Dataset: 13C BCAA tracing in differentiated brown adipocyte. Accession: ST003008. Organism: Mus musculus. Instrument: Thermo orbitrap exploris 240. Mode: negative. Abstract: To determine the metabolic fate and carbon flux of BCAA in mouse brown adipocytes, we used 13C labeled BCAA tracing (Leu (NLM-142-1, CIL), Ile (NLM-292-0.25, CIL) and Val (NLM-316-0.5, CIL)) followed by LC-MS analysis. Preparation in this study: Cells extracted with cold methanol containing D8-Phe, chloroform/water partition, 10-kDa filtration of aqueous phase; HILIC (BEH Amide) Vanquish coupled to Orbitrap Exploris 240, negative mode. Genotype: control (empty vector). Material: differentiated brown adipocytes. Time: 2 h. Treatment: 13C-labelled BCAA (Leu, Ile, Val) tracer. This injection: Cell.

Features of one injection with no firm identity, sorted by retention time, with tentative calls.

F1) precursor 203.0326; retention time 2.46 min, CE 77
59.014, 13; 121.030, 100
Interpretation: Ion C9H8NaO4-, likely [M-H+HCOONa]- of C8H8O2; structure open. This ion alone may not settle the call. (p = 0.87) The spectrum may be mixed.
Peak assignments: 121.030 = C7H5O2- (C2H3NaO2 lost) | 59.014 = C2H3O2-

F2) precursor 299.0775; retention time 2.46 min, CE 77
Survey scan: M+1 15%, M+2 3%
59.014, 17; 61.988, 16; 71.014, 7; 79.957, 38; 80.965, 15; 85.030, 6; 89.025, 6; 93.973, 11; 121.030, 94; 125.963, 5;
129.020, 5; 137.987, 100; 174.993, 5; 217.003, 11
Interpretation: Fragments with one fitting formula: 89.025 C3H5O3-, 85.030 C4H5O2-, 71.014 C3H3O2-, 59.014 C2H3O2-. No confident formula. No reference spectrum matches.

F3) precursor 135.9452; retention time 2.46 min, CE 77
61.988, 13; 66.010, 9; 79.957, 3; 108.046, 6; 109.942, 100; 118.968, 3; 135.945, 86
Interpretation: Reads as inorganic or metal-containing ion. (p = 0.80)

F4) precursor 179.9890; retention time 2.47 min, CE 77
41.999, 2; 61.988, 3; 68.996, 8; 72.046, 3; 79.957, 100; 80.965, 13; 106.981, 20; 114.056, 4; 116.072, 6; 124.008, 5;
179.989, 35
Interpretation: Best ion formula, uncertain: C3F6NO-. A better scan would help confirm this. The spectrum may be mixed.

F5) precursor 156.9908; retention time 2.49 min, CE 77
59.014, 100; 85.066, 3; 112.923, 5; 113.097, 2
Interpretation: Neutral losses: H3PO4 to 59.014. Fragments with one fitting formula: 59.014 C2H3O2-. No confident formula. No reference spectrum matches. The spectrum may be mixed.

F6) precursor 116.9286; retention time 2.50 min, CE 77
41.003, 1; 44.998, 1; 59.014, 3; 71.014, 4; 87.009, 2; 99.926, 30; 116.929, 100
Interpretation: No confident formula. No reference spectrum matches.

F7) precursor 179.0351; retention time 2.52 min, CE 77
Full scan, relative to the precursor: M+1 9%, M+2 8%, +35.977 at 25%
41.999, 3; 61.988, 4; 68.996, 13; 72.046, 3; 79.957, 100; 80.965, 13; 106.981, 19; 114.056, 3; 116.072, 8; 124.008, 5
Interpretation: Composition C9H7O4-; not identified further. A better scan would help confirm this. Some main peaks are unassigned, so the spectrum may be mixed.

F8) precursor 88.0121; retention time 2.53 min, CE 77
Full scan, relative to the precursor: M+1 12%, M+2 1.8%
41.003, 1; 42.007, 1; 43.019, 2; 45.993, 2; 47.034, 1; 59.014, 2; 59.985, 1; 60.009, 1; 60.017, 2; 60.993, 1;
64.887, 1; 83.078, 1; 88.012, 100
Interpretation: Composition C3H3O3-; not identified further. The selected precursor is its M+1 isotope peak.

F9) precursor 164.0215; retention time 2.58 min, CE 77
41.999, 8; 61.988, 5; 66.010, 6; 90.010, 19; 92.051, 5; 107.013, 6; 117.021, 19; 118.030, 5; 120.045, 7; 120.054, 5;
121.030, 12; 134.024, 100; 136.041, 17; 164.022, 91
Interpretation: Composition C5H2N5O2-; not identified further.

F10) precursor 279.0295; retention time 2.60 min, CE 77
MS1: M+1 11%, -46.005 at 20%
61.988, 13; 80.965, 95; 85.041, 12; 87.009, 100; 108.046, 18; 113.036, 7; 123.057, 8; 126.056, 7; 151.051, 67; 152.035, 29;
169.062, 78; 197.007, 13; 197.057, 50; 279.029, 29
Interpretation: Formula candidates: C8H11N2O7S- (score 0.63, explains 87%). Under C8H11N2O7S-: peaks explained: 197.057 C8H9N2O4-, 169.062 C7H9N2O3-, 152.035 C7H6NO3-, 151.051 C7H7N2O2-, 126.056 C6H8NO2-, 123.057 C6H7N2O-, 113.036 C4H5N2O2-, 108.046 C6H6NO-, 87.009 C3H3O3-, 85.041 C3H5N2O-, 80.965 HO3S-. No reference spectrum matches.

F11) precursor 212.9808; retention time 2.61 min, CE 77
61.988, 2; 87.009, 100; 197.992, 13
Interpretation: Fragments with one fitting formula: 87.009 C3H3O3-. Formula candidates: C4H6O8P- (score 0.77, explains 56%). Top candidate: [M-H]- of C4H7O8P. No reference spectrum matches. The spectrum may be mixed.

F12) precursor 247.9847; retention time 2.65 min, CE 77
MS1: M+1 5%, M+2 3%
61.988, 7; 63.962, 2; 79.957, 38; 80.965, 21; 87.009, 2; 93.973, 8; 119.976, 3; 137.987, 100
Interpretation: Reads as inorganic or metal-containing ion. (p = 0.80)

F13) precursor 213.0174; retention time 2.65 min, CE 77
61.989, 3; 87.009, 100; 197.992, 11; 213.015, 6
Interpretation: Best ion formula, uncertain: C6H10ClO6-. (p = 0.77) The spectrum may be mixed.
Peak assignments: 213.015 = C6H10ClO6- (precursor) | 87.009 = C3H3O3-
Ranked candidates for C6H10O6 [M+Cl]-: 2,3,4-trihydroxy-5-(hydroxymethyl)oxolane-2-carbaldehyde, O=CC1(O)OC(CO)C(O)C1O 0.08 | Glucosone, O=CC(=O)C(O)C(O)C(O)CO 0.08 | [(2R,3S,4R)-3,4,5-trihydroxy-1-oxopentan-2-yl] formate, O=COC(C=O)C(O)C(O)CO 0.05 | [2,4-dihydroxy-5-(hydroxymethyl)oxolan-3-yl] formate, O=COC1C(O)OC(CO)C1O 0.04 | 2-hydroxy-2-[(1R,2R)-1,2,3-trihydroxypropyl]propanedial, O=CC(O)(C=O)C(O)C(O)CO 0.04 | none of these 0.71

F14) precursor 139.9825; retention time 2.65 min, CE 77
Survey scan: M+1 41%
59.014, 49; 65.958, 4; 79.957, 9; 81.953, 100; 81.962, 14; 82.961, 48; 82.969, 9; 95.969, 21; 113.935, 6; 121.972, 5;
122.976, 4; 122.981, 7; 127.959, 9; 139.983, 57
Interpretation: Reads as inorganic or metal-containing ion. (p = 0.80)

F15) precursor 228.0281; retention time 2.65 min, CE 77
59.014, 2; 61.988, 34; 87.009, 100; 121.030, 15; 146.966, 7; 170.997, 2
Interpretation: Neutral losses: C2H8NO4P to 87.009. Fragments with one fitting formula: 87.009 C3H3O3-. Formula candidates: C5H11NO7P- (score 0.56, explains 69%). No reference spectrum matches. The spectrum may be mixed.

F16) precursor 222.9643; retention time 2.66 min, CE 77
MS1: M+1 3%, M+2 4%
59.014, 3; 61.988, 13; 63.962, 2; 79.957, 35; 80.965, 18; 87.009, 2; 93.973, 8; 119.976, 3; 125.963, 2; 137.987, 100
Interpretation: Reads as inorganic or metal-containing ion. (p = 0.80)

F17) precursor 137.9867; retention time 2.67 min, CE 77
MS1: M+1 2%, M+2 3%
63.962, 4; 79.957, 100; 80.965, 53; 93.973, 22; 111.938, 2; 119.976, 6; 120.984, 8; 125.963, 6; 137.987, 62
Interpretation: [M-H]- of C2H5NO4S; best candidate, uncertain: 2-nitrosoethanesulfonic acid, O=NCCS(=O)(=O)O. Class: Organic sulfonic acids and derivatives. (p = 0.52).
Peak assignments: 137.987 = C2H4NO4S- (precursor) | 119.976 = C2H2NO3S- (H2O lost) | 80.965 = HO3S- (C2H3NO lost)
Ranked candidates for C2H5NO4S [M-H]-: 2-nitrosoethanesulfonic acid, O=NCCS(=O)(=O)O 0.52 | none of these 0.48

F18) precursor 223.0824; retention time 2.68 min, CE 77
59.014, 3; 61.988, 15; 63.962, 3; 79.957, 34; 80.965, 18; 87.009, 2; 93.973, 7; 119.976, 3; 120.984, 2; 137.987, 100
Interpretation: Reads as inorganic or metal-containing ion. (p = 0.80) The spectrum may be mixed.

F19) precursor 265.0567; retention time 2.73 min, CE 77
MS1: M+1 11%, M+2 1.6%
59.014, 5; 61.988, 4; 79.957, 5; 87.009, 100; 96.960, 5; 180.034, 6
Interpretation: Best ion formula, uncertain: C9H13O9-. (p = 0.79).
Peak assignments: 87.009 = C3H3O3- | 59.014 = C2H3O2-
Ranked candidates for C9H14O9 [M-H]-: CC(=O)C(=O)OC1(O)OC(CO)C(O)C(O)C1O 0.27 | none of these 0.73

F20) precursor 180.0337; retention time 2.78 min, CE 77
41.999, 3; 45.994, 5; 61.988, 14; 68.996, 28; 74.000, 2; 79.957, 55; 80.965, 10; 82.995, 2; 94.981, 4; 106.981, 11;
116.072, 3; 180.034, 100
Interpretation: Reads as inorganic or metal-containing ion. (p = 0.80) The spectrum may be mixed.

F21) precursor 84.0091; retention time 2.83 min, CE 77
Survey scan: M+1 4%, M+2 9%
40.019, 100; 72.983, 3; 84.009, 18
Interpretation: Composition C3H2NO2-; not identified further. A better scan would help confirm this. (p = 0.98).
Peak assignments: 84.009 = C3H2NO2- (precursor) | 40.019 = C2H2N- (CO2 lost)
Ranked candidates for C3H3NO2 [M-H]-: Cyanoacetic acid, N#CCC(=O)O 0.37 | none of these 0.63

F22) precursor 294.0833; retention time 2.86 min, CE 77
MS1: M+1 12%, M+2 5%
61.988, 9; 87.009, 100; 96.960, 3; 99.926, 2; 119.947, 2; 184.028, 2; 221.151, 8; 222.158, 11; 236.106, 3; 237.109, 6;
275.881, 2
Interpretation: Fragments with one fitting formula: 87.009 C3H3O3-. Formula candidates: C10H16NO9- (score 0.49, explains 39%). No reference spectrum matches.

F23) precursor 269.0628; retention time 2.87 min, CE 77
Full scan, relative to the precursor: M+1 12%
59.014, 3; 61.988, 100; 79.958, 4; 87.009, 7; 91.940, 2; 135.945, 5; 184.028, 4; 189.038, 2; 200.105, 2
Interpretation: Fragments with one fitting formula: 87.009 C3H3O3-. Formula candidates: C7H13N2O9- (score 0.60, explains 50%). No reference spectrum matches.

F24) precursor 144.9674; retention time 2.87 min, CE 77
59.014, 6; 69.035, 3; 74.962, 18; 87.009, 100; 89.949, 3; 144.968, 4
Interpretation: No confident formula. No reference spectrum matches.

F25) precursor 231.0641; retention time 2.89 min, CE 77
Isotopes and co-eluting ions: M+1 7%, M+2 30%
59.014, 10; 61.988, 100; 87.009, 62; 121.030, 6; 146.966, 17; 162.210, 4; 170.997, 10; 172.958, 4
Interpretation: Composition C7H16ClO6-; not identified further. This ion alone may not settle the call. Some main peaks are unassigned, so the spectrum may be mixed.

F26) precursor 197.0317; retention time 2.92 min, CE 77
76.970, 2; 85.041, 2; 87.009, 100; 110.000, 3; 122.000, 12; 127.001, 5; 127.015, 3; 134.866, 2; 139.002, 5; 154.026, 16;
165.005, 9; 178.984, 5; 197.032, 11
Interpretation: Ion C6H5N4O4-, likely [M-H]- of C6H6N4O4; structure open. (p = 0.84) The spectrum may be mixed.
Peak assignments: 197.032 = C6H5N4O4- (precursor) | 154.026 = C5H4N3O3- (HNCO lost) | 122.000 = C4N3O2- (C2H5NO2 lost) | 87.009 = C3H3O3-

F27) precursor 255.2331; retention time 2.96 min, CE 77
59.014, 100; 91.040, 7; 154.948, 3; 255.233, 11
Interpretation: Ion C16H31O2-, likely [M-H]- of C16H32O2; structure open. (p = 0.78) The spectrum may be mixed.
Peak assignments: 255.233 = C16H31O2- (precursor) | 59.014 = C2H3O2-
Ranked candidates for C16H32O2 [M-H]-: Tetradecyl acetate, CCCCCCCCCCCCCCOC(C)=O 0.28 | none of these 0.72

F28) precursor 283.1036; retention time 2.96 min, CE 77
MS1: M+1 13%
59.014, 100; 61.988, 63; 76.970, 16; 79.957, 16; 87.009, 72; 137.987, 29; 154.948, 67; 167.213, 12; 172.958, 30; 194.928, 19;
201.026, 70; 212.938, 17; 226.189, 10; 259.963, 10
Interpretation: Fragments with one fitting formula: 87.009 C3H3O3-, 59.014 C2H3O2-. No confident formula. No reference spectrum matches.

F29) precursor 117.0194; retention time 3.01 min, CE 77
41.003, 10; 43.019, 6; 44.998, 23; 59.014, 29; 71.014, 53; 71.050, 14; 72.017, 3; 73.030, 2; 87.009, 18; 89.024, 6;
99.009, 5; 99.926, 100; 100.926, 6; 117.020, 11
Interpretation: Composition C4H5O4-; not identified further. (p = 0.99) The spectrum may be mixed.
Peak assignments: 117.020 = C4H5O4- (precursor) | 99.009 = C4H3O3- (H2O lost) | 89.024 = C3H5O3- (CO lost) | 87.009 = C3H3O3- (CH2O lost) | 71.014 = C3H3O2- (CH2O2 lost) | 59.014 = C2H3O2- (C2H2O2 lost) | 44.998 = CHO2- (C3H4O2 lost) | 43.019 = C2H3O- (C2H2O3 lost) | 41.003 = C2HO- (C2H4O3 lost)
